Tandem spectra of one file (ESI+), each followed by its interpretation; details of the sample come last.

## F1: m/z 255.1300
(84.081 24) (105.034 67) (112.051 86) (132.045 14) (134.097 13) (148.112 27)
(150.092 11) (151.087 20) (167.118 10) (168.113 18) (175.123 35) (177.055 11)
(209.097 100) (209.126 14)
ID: Fragments with one fitting formula: 84.081 C5H10N+. No confident formula. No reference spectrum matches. Retention time: 1.0 min.

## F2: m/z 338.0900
(85.065 4) (109.065 3) (120.081 18)(C8H10N+) (127.050 4) (127.076 20)(C7H11O2+) (145.061 3)
(162.055 100)(C9H8NO2+) (163.039 15)(C9H7O3+) (163.059 5) (166.087 10)(C9H12NO2+) (173.056 2) (235.108 5)
(274.118 3) (338.088 3)(precursor)
ID: Tentative composition C15H16NO8+. Retention time: 1.0 min.

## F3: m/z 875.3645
(60.045 15)(C2H6NO+) (84.045 15)(C4H6NO+) (126.055 91)(C6H8NO2+) (132.102 12)(C6H14NO2+) (138.055 22)(C7H8NO2+) (144.066 24)(C6H10NO3+)
(167.034 6)(C8H7O4+) (168.066 9)(C8H10NO3+) (173.129 10)(C8H17N2O2+) (186.076 38)(C8H12NO4+) (204.087 100)(C8H14NO5+) (219.134 54)(C9H19N2O4+)
(274.092 22)(C11H16NO7+) (422.214 8)
ID: Tentative composition C34H59N4O22+. Retention time: 1.0 min.

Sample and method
Organism or sample type: Homo sapiens
Acquired on: Q Exactive
Study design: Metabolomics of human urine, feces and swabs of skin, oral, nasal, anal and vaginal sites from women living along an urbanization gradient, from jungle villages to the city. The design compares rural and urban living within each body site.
Material: urine
Extract: methanol
Clinical group: healthy
Method: C18 positive ESI, Q Exactive
Title: Amerindians UrbanizationGradient
